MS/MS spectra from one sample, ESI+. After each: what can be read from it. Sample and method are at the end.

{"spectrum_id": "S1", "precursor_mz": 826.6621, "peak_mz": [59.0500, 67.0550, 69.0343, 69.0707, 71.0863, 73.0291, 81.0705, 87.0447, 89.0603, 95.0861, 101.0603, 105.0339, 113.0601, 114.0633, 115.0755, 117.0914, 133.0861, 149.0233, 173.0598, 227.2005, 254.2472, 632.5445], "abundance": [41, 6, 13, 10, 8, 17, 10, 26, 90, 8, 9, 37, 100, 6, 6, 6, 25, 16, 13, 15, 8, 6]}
Low-mass fragments fit 89.0603 C4H9O2+, 87.0447 C4H7O2+, 81.0705 C6H9+, 73.0291 C3H5O2+, 71.0863 C5H11+, 69.0707 C5H9+, 67.0550 C5H7+, 59.0500 C3H7O+. Commonly read as 89.0603 (polyethylene glycol unit), though other structures fit. No confident formula. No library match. tR 1775 s.

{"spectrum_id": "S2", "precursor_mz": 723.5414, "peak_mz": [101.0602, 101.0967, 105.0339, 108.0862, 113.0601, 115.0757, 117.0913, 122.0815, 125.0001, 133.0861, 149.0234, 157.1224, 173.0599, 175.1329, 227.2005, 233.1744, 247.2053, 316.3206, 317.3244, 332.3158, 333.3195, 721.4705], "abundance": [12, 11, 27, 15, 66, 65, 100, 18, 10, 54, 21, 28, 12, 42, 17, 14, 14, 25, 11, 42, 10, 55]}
Low-mass fragments fit 122.0815 C4H12NO3+. No confident formula. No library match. tR 1776 s.

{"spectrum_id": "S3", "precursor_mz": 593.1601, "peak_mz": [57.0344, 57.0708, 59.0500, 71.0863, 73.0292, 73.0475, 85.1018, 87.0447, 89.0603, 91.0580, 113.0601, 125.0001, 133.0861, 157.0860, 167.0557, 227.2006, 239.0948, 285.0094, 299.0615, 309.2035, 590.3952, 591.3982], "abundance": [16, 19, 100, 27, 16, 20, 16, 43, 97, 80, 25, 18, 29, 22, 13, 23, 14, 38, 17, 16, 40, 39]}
Reads as siloxane background ion. This scan alone may not settle the call. (p = 0.93). tR 1776 s.

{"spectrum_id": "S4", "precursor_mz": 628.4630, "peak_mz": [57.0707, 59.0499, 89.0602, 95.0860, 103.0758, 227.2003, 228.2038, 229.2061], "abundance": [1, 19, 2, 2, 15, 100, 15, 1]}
Main product ions: 227.2003 C14H27O2+, 103.0758 C5H11O2+, 59.0499 C3H7O+. [M+NH4]+ of C31H62O11; a weak lead is CCCCCCCCCCCC(=O)OCCOCCOCCOCCOCCOCCOCCOCCOCCOC or something close to it. (p = 0.53). tR 1777 s.
Ranked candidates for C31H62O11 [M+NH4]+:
  CCCCCCCCCCCC(=O)OCCOCCOCCOCCOCCOCCOCCOCCOCCOC, p=0.38
  something else, p=0.62

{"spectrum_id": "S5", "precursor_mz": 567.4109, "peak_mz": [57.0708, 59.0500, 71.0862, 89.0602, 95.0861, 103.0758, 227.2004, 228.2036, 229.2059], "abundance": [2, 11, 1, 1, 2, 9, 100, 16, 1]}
[M+H]+ of C29H58O10; a weak lead is CCCCCCCCCCCC(=O)OCCOCCOCCOCCOCCOCCOCCOCCOC or something close to it. (p = 0.69). tR 1777 s.
Ranked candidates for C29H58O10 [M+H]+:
  CCCCCCCCCCCC(=O)OCCOCCOCCOCCOCCOCCOCCOCCOC, p=0.69
  something else, p=0.31

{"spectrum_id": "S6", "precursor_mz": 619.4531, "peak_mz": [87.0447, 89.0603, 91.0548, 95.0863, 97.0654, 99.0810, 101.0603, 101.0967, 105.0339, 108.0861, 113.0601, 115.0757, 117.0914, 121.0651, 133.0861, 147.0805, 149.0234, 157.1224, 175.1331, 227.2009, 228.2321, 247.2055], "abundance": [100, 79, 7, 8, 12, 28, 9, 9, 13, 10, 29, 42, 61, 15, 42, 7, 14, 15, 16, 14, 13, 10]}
Low-mass fragments fit 95.0863 C7H11+, 89.0603 C4H9O2+, 87.0447 C4H7O2+. Commonly read as 89.0603 (polyethylene glycol unit), though other structures fit. No confident formula. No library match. tR 1777 s.

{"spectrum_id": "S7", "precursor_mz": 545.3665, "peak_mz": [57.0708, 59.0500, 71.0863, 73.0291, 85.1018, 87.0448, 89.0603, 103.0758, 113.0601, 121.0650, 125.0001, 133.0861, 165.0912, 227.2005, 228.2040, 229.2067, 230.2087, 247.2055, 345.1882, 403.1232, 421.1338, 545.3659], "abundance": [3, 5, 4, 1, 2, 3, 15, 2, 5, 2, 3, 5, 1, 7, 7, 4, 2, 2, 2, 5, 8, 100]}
[M+Na]+ of C27H54O9; a weak lead is CCCCCCCCCCCC(=O)OCCOCCOCCOCCOCCOCCOCCOC or something close to it. Another ion of the same compound would help confirm this. (p = 0.60). tR 1777 s.

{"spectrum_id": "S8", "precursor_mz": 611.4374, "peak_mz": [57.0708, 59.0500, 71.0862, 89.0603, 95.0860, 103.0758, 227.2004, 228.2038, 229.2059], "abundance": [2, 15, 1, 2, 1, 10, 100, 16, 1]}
Fragments: 227.2004 C14H27O2+, 59.0500 C3H7O+. Likely CCCCCCCCCCCC(=O)OCCOCCOCCOCCOCCOCCOCCOCCOCCOC or a close isomer (C31H62O11, [M+H]+). (p = 0.71). tR 1778 s.
Ranked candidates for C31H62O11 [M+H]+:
  CCCCCCCCCCCC(=O)OCCOCCOCCOCCOCCOCCOCCOCCOCCOC, p=0.71
  something else, p=0.29

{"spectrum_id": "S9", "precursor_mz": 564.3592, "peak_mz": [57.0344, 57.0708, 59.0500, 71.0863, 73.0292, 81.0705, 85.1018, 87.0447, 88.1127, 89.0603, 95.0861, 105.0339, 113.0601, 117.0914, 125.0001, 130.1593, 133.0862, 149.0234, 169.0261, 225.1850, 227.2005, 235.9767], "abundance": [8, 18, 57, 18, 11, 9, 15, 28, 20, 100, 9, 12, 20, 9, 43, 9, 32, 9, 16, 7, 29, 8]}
Fragments: 89.0603 C4H9O2+, 59.0500 C3H7O+. Ion formula probably C24H54NO13+. (p = 0.74). tR 1778 s.

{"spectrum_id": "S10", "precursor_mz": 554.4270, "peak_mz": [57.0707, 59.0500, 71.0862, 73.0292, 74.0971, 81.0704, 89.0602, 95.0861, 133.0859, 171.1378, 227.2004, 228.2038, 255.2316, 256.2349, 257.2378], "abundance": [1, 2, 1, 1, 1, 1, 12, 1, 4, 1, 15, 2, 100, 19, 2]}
Fragment formulas: 255.2316 C16H31O2+, 227.2004 C14H27O2+, 89.0602 C4H9O2+. Likely CCCCCCCCCCCCCC(=O)OCCOCCOCCOCCOCCOCCOCCO or a close isomer (C28H56O9, [M+NH4]+). (p = 0.72). tR 1778 s.
Ranked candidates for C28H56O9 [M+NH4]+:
  CCCCCCCCCCCCCC(=O)OCCOCCOCCOCCOCCOCCOCCO, p=0.72
  something else, p=0.28

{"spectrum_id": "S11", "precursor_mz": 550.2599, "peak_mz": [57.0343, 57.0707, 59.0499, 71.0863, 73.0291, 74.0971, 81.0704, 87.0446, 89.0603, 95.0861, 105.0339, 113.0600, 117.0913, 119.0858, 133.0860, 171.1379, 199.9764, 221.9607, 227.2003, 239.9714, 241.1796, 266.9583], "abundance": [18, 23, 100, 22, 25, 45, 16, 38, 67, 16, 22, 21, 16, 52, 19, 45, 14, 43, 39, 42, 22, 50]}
Low-mass fragments fit 89.0603 C4H9O2+, 87.0446 C4H7O2+, 74.0971 C4H12N+, 73.0291 C3H5O2+, 71.0863 C5H11+, 59.0499 C3H7O+, 57.0707 C4H9+, 57.0343 C3H5O+. Commonly read as 89.0603 (polyethylene glycol unit), though other structures fit. No confident formula. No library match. tR 1779 s.

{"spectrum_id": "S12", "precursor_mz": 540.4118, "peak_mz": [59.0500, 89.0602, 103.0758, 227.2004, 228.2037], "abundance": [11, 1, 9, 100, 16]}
Fragments: 227.2004 C14H27O2+, 103.0758 C5H11O2+, 59.0500 C3H7O+. [M+NH4]+ of C27H54O9; a weak lead is CCCCCCCCCCCC(=O)OCCOCCOCCOCCOCCOCCOCCOC or something close to it. (p = 0.52). tR 1779 s.
Ranked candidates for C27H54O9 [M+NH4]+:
  CCCCCCCCCCCC(=O)OCCOCCOCCOCCOCCOCCOCCOC, p=0.41
  something else, p=0.59

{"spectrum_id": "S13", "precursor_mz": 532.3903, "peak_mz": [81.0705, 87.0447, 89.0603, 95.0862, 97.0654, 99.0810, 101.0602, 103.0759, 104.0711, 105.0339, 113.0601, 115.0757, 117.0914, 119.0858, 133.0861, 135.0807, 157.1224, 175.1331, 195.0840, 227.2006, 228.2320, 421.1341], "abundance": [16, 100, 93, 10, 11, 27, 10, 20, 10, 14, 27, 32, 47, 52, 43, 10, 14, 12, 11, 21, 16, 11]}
Low-mass fragments fit 104.0711 C4H10NO2+, 89.0603 C4H9O2+, 87.0447 C4H7O2+, 81.0705 C6H9+. Commonly read as 89.0603 (polyethylene glycol unit), though other structures fit. No confident formula. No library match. tR 1780 s.

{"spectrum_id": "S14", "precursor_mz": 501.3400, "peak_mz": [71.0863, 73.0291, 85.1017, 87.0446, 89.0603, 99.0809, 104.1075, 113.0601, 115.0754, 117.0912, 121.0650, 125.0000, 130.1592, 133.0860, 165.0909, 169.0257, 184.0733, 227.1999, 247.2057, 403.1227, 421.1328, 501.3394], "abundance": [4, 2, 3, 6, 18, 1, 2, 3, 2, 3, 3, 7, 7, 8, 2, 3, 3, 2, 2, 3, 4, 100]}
Low-mass fragments fit 130.1592 C8H20N+, 104.1075 C5H14NO+, 89.0603 C4H9O2+, 87.0446 C4H7O2+, 85.1017 C6H13+, 73.0291 C3H5O2+, 71.0863 C5H11+. Commonly read as 89.0603 (polyethylene glycol unit), though other structures fit. No confident formula. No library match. tR 1780 s.

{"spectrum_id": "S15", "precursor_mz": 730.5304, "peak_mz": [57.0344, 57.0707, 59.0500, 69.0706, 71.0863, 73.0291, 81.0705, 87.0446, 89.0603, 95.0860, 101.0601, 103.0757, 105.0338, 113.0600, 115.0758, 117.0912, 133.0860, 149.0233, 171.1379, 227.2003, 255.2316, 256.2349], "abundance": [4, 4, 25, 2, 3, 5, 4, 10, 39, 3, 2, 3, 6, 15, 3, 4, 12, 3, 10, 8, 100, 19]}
Assigned ions: 255.2316 C16H31O2+, 89.0603 C4H9O2+, 59.0500 C3H7O+. [M+NH4]+ of C36H72O13; a weak lead is CCCCCCCCCCCCCC(=O)OCCOCCOCCOCCOCCOCCOCCOCCOCCOCCOCCO or something close to it. (p = 0.55). tR 1781 s.
Ranked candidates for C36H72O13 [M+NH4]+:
  CCCCCCCCCCCCCC(=O)OCCOCCOCCOCCOCCOCCOCCOCCOCCOCCOCCO, p=0.55
  something else, p=0.45

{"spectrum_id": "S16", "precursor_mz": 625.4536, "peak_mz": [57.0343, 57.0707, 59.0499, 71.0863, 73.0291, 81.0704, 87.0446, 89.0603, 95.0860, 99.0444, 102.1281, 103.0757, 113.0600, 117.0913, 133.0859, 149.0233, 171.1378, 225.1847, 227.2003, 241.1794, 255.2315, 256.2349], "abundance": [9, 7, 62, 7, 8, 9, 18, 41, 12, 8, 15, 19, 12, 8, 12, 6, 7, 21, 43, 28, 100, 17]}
Ion formula probably C32H65O11+. Another ion of the same compound would help confirm this. (p = 0.72). tR 1781 s.

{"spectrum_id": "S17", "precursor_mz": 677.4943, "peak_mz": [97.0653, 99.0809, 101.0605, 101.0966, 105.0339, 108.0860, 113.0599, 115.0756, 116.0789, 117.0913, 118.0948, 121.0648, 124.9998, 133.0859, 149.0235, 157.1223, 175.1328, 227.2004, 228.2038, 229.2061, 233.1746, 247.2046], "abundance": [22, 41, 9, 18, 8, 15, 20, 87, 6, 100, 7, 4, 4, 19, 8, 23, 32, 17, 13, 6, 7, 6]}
Candidate ion formulas, none certain: C47H65O3+ (score 0.11, explains 80%); C40H69O8+ (score 0.08, explains 83%). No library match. tR 1781 s.

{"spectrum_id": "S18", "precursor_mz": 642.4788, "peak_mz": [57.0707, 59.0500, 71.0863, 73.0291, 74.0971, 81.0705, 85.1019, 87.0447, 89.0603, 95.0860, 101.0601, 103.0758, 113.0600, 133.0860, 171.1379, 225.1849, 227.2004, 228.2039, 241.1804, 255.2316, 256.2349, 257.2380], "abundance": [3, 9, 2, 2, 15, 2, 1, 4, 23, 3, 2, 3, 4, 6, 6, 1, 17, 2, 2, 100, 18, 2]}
Fragment formulas: 255.2316 C16H31O2+, 89.0603 C4H9O2+. Ion C32H68NO11+, likely [M+NH4]+ of C32H64O11; structure open. (p = 0.74). tR 1781 s.
Ranked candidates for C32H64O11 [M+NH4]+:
  CCCCCCCCCCCCCC(=O)OCCOCCOCCOCCOCCOCCOCCOCCOCCO, p=0.52
  something else, p=0.48

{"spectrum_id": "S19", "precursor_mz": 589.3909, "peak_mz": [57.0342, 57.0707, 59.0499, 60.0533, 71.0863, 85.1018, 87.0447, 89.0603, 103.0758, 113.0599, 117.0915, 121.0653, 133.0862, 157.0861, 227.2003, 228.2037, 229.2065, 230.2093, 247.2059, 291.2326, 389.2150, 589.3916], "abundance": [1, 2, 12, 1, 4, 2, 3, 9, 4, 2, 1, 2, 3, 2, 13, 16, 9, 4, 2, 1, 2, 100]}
Ion formula probably C29H58NaO10+. Another ion of the same compound would help confirm this. (p = 0.77). tR 1782 s.

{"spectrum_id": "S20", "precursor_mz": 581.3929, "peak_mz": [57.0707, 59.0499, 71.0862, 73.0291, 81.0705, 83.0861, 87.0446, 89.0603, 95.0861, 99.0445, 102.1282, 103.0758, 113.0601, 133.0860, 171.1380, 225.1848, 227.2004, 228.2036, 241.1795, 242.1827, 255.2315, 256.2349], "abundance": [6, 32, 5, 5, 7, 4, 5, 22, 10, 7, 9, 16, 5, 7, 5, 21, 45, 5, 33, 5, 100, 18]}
Ion formula probably C40H53O3+. The call may need more than this one scan. (p = 0.63). tR 1782 s.

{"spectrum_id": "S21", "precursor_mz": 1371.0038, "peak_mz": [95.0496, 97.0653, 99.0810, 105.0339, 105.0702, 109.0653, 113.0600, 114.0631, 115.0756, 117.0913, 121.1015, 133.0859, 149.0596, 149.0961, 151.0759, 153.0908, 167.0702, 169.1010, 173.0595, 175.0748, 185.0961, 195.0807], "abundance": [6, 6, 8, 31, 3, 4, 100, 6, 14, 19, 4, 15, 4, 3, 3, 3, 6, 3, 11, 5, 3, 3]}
Peaks explained: 113.0600 C6H9O2+, 105.0339 C7H5O+. A weak lead: CL 64:0, C73H142O17P2, [M+NH4]+. (p = 0.51). tR 1782 s.

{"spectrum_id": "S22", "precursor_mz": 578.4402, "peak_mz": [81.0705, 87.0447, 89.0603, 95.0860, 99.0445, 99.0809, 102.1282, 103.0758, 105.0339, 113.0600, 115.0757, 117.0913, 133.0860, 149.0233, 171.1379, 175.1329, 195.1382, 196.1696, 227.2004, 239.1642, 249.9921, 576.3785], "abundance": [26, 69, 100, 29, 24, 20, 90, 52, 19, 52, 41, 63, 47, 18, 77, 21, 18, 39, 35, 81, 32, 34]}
Low-mass fragments fit 102.1282 C6H16N+, 89.0603 C4H9O2+, 87.0447 C4H7O2+, 81.0705 C6H9+. Commonly read as 89.0603 (polyethylene glycol unit), though other structures fit. No confident formula. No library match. tR 1783 s.

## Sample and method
Organism: Theonella swinhoei
Acquired on: Q Exactive
This injection: strain: yellow chemotype
Study: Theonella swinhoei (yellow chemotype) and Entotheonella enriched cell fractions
